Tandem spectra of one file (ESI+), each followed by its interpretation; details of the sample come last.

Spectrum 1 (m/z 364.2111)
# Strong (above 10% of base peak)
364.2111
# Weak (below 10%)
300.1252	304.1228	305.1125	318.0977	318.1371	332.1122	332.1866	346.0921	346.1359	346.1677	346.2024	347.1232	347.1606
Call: Ion formula C20H30NO5+; adduct and structure open. A better scan would help confirm this. Observed at 168 s.

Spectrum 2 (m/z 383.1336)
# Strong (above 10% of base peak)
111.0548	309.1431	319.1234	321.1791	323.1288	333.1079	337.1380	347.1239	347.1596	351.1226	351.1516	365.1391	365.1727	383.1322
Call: Tentative composition C18H23O9+. This spectrum alone may not be enough to confirm it. Observed at 188 s.

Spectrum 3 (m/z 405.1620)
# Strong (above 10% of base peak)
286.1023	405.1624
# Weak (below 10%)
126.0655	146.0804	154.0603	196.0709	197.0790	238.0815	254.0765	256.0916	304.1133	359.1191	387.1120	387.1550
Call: Small ions: 154.0603 C6H8N3O2+. Formula candidates: C15H25N4O9+ (score 0.16, explains 77%). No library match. Observed at 157 s.

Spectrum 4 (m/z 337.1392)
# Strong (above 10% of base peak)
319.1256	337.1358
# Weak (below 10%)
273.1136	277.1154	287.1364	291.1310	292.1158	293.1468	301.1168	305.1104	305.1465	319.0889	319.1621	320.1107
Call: Losses from the precursor: NH3 to 320.1107, 2 H2O to 301.1168, CH3NO to 292.1158. No formula scored well. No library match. Observed at 165 s.

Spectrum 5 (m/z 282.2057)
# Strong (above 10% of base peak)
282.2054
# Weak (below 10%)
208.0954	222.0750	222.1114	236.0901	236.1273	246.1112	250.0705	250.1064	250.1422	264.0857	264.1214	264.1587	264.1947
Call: Losses from the precursor: H2O to 264.1947. No formula scored well. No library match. Observed at 200 s.

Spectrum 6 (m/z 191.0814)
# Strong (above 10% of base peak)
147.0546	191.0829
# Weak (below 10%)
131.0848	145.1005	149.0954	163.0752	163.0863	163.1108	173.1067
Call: No formula scored well. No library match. Observed at 188 s.

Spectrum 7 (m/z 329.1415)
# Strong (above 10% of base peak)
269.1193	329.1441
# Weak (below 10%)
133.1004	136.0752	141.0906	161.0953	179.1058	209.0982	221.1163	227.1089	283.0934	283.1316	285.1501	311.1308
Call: Losses from the precursor: H2O to 311.1308, CO2 to 285.1501, C2H4O2 to 269.1193. Small ions: 141.0906 C8H13O2+, 136.0752 C8H10NO+, 133.1004 C10H13+. Possible markers: 136.0752 (tyrosine immonium). Formula candidates: C16H25O5S+ (score 0.29, explains 64%). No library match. Observed at 186 s.

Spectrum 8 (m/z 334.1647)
# Strong (above 10% of base peak)
316.1292 [C18H20O5+•]	334.1634 [C18H24NO5+ precursor]
# Weak (below 10%)
156.1009 [C8H14NO2+]	236.1750	272.1638 [C17H22NO2+ loss of CH2O3]	288.0882	288.1250	289.1161	290.1435	306.1331 [C16H20NO5+ loss of C2H4]	316.0854	316.1568	317.1110	317.1475
Call: Tentative composition C18H24NO5+. This spectrum alone may not be enough to confirm it. Observed at 153 s.

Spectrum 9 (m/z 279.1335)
# Strong (above 10% of base peak)
147.0910 [C9H11N2+]	261.1229 [C14H17N2O3+ loss of H2O]	279.1313 [C14H19N2O4+ precursor]
# Weak (below 10%)
219.1149	229.0966	233.1315	234.1114	247.1072 [C13H15N2O3+ loss of CH4O]	247.1431	251.1064	251.1369	261.0892	261.1580	262.1059 [C14H16NO4+ loss of NH3]
Call: [M+H]+ of C14H18N2O4; a weak lead is alpha-ribazole, Cc1cc2ncn(C3OC(CO)C(O)C3O)c2cc1C or something close to it. Observed at 164 s.
Structure candidates for C14H18N2O4 [M+H]+, most likely first: 0.47 alpha-ribazole, Cc1cc2ncn(C3OC(CO)C(O)C3O)c2cc1C | 0.53 something else

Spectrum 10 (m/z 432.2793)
# Strong (above 10% of base peak)
89.0590 [C4H9O2+]	133.0851 [C6H13O3+]	156.1006 [C8H14NO2+]	177.1115 [C8H17O4+]	372.1453	386.1629	387.1526	414.1569
# Weak (below 10%)
246.7977	295.1750	386.1229
Call: Tentative composition C18H42NO10+. A better scan would help confirm this. Observed at 208 s.

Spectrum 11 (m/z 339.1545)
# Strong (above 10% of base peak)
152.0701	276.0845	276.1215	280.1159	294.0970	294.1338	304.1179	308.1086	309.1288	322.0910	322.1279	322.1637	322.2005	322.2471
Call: Reads as metal adduct ion. Observed at 170 s.

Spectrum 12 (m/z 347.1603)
# Strong (above 10% of base peak)
315.1331 [C17H19N2O4+ loss of CH4O]	347.1579 [C18H23N2O5+ precursor]
# Weak (below 10%)
287.1002	301.1137	319.1258	329.1098	329.1438
Call: [M+H]+ of C18H22N2O5; a weak lead is COc1cc(-c2nc3c(n2O)C(=O)CC(C)(C)C3)cc(OC)c1OC or something close to it. Observed at 191 s.

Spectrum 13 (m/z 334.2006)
# Strong (above 10% of base peak)
334.1993 [C19H28NO4+ precursor]
# Weak (below 10%)
182.1167 [C10H16NO2+]	190.1222 [C12H16NO+]	288.1204	306.1318	316.1180	316.1544	316.1886 [C19H26NO3+ loss of H2O]
Call: [M+H]+ of C19H27NO4; best candidate, uncertain: Drotebanol, COc1ccc2c(c1OC)C13CCN(C)C(C2)C1(O)CCC(O)C3. Observed at 203 s.
Structure candidates for C19H27NO4 [M+H]+, most likely first: 0.58 Drotebanol, COc1ccc2c(c1OC)C13CCN(C)C(C2)C1(O)CCC(O)C3 | 0.42 something else

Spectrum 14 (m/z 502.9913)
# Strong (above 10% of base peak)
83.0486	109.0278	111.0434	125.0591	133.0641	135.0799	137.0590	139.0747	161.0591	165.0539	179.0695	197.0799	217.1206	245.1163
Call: Small ions: 139.0747 C8H11O2+, 137.0590 C8H9O2+, 135.0799 C9H11O+, 125.0591 C7H9O2+, 111.0434 C6H7O2+, 109.0278 C6H5O2+, 83.0486 C5H7O+. No formula scored well. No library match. Observed at 201 s.

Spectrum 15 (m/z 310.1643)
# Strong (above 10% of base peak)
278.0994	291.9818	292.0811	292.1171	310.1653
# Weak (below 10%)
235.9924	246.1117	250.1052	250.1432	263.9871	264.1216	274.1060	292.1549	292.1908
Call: Tentative composition C16H24NO5+. A better scan would help confirm this. Observed at 174 s.

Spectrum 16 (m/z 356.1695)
# Strong (above 10% of base peak)
117.0540 [C5H9O3+]	224.0908 [C11H14NO4+]	356.1688 [C17H26NO7+ precursor]
# Weak (below 10%)
178.0854 [C10H12NO2+]	278.1011	282.1322 [C14H20NO5+ loss of C3H6O2]	292.1172 [C15H18NO5+ loss of C2H8O2]	296.1111 [C14H18NO6+ loss of C3H8O]	310.1266 [C15H20NO6+ loss of C2H6O]	320.1119	320.1484	324.1044	338.1224	338.1583 [C17H24NO6+ loss of H2O]
Call: C17H26NO7+; most likely C17H25NO7 as [M+H]+. No structure assigned. Observed at 168 s.

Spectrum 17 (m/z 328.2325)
# Strong (above 10% of base peak)
89.0592 [C4H9O2+]	133.0853 [C6H13O3+]	177.1114 [C8H17O4+]	195.1219 [C8H19O5+]	239.1483 [C10H23O6+ loss of C4H11NO]	283.1740 [C12H27O7+ loss of C2H7N]
# Weak (below 10%)
107.0698 [C4H11O3+]	134.0885	151.0958 [C6H15O4+]	254.1373	284.1778	292.1168	310.0910	310.1277
Call: [M+NH4]+ of C14H30O7; best candidate, uncertain: CCOCCOCCOCCOCCOCCOCCO. Observed at 157 s.
Structure candidates for C14H30O7 [M+NH4]+, most likely first: 0.61 CCOCCOCCOCCOCCOCCOCCO | 0.39 something else

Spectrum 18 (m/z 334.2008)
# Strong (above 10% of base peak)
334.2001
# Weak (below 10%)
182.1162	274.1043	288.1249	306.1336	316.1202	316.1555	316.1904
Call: Tentative composition C19H28NO4+. Observed at 181 s.

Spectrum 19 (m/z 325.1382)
# Strong (above 10% of base peak)
206.0804 [C11H12NO3+]	248.0905 [C13H14NO4+ loss of C2H7NO2]	266.1012 [C13H16NO5+ loss of C2H5NO]	276.0854 [C14H14NO5+ loss of CH7NO]	280.1163 [C14H18NO5+ loss of CH3NO]	281.1004 [C14H17O6+ loss of CH4N2]	290.1011 [C15H16NO5+ loss of H2O + NH3]	294.0953 [C14H16NO6+ loss of CH5N]	308.1109 [C15H18NO6+ loss of NH3]	308.1488
# Weak (below 10%)
232.0962 [C13H14NO3+ loss of C2H7NO3]	262.1066 [C14H16NO4+ loss of CH5NO2]	264.1212 [C14H18NO4+ loss of CH3NO2]	280.1544
Call: Tentative composition C15H21N2O6+. A better scan would help confirm this. Observed at 200 s.

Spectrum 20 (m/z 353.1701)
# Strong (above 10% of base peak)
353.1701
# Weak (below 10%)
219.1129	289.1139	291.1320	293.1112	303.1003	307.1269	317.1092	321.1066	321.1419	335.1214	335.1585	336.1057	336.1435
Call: Tentative composition C17H25N2O6+. This ion alone may not settle the call. Observed at 154 s.

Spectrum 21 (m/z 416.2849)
# Strong (above 10% of base peak)
89.0591 [C4H9O2+]	133.0853 [C6H13O3+]	177.1114 [C8H17O4+]	371.2259 [C16H35O9+ loss of C2H7N]
# Weak (below 10%)
87.0432	90.0621	107.0696 [C4H11O3+]	134.0887	167.0695	283.1742 [C12H27O7+]	327.1989	371.1612	372.2286	399.1539
Call: C18H42NO9+; most likely C18H38O9 as [M+NH4]+. No structure assigned. Class: Organooxygen compounds. Observed at 193 s.
Structure candidates for C18H38O9 [M+NH4]+, most likely first: 0.41 3,6,9,12,15,18,21,24-octaoxahexacosan-1-ol, CCOCCOCCOCCOCCOCCOCCOCCOCCO | 0.59 something else

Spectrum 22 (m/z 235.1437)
# Strong (above 10% of base peak)
203.1171 [C12H15N2O+ loss of CH4O]	235.1437 [C13H19N2O2+ precursor]
# Weak (below 10%)
111.0528	124.0752	151.0384	175.0744 [C11H11O2+ loss of C2H8N2]	175.1108	189.0665	189.0893 [C12H13O2+ loss of CH6N2]	203.0814	207.1152	217.0848	217.0973	217.1339
Call: Tentative composition C13H19N2O2+. Observed at 184 s.

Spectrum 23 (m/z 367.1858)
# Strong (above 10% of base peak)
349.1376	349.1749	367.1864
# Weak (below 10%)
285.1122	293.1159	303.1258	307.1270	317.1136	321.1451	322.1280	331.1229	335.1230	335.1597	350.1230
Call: Tentative composition C21H28NaO4+. Observed at 198 s.

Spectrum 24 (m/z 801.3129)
# Strong (above 10% of base peak)
109.0278 [C6H5O2+]	116.0700 [C5H10NO2+]	127.0384 [C6H7O3+]	134.0806 [C5H12NO3+]	138.0543 [C7H8NO2+]	168.0648 [C8H10NO3+]	186.0753 [C8H12NO4+]	212.0909 [C10H14NO4+]	242.1012 [C11H16NO5+]	246.0962 [C10H16NO6+]
# Weak (below 10%)
126.0544 [C6H8NO2+]	144.0649 [C6H10NO3+]	159.0647 [C7H11O4+]	259.1281 [C11H19N2O5+]
Call: Tentative composition C32H53N2O21+. Observed at 175 s.

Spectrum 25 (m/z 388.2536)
# Strong (above 10% of base peak)
89.0592 [C4H9O2+ from *CCOCCO]	133.0853 [C6H13O3+ from *CCOCCOCCO]	177.1115 [C8H17O4+ from *CCOCCOCCOCCO]	370.1350	370.1755	371.2256 [C16H35O9+ loss of NH3]
# Weak (below 10%)
86.0957	87.0434 [C4H7O2+]	107.0693 [C4H11O3+ from *OCCOCCO]	221.1370	307.1145	326.1403	342.1353	360.1481
Call: Likely Octaethylene glycol, OCCOCCOCCOCCOCCOCCOCCOCCO (C16H34O9, [M+NH4]+). Observed at 195 s.
Structure candidates for C16H34O9 [M+NH4]+, most likely first: 0.82 Octaethylene glycol, OCCOCCOCCOCCOCCOCCOCCOCCO | 0.18 something else

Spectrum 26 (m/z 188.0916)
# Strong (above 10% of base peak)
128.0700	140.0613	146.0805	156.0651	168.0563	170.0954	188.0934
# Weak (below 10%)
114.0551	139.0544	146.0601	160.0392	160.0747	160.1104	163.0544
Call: Tentative composition C8H14NO4+. Observed at 158 s.

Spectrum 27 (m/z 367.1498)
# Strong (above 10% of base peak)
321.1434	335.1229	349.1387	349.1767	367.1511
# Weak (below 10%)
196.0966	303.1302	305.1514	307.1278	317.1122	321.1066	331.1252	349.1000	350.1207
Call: Losses from the precursor: H2O to 349.1387, CH4O to 335.1229, CH2O2 to 321.1434, C2H4O2 to 307.1278. Formula candidates: C17H23N2O7+ (score 0.96, explains 52%). Top candidate: [M+H]+ of C17H22N2O7. Assuming C17H23N2O7+: fragments: 349.1387 C17H21N2O6+, 335.1229 C16H19N2O6+, 321.1434 C16H21N2O5+, 321.1066 C15H17N2O6+, 317.1122 C16H17N2O5+, 307.1278 C15H19N2O5+, 196.0966 C10H14NO3+. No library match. Observed at 169 s.

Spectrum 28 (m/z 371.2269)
# Strong (above 10% of base peak)
89.0591 [C4H9O2+]	133.0853 [C6H13O3+]	177.1113 [C8H17O4+]	297.1078	325.1403	339.1195	353.1424
# Weak (below 10%)
107.0692 [C4H11O3+]	297.1472	307.1282	311.1249	335.1233	353.1056	353.1732
Call: Tentative composition C16H35O9+. Observed at 195 s.

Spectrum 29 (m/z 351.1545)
# Strong (above 10% of base peak)
319.1270 [C16H19N2O5+ loss of CH4O]	333.1425 [C17H21N2O5+ loss of H2O]	351.1531 [C17H23N2O6+ precursor]
# Weak (below 10%)
241.0698 [C11H13O6+]	275.1373 [C15H19N2O3+ loss of C2H4O3]	291.0953	291.1322 [C15H19N2O4+ loss of C2H4O2]	301.1157	305.1102	305.1405	306.1307	315.1300	333.1057	334.1273 [C17H20NO6+ loss of NH3]
Call: Tentative composition C17H23N2O6+. Observed at 172 s.

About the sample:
Source given for the study: environmental samples
Acquired on: LTQ Orbitrap Elite
Material: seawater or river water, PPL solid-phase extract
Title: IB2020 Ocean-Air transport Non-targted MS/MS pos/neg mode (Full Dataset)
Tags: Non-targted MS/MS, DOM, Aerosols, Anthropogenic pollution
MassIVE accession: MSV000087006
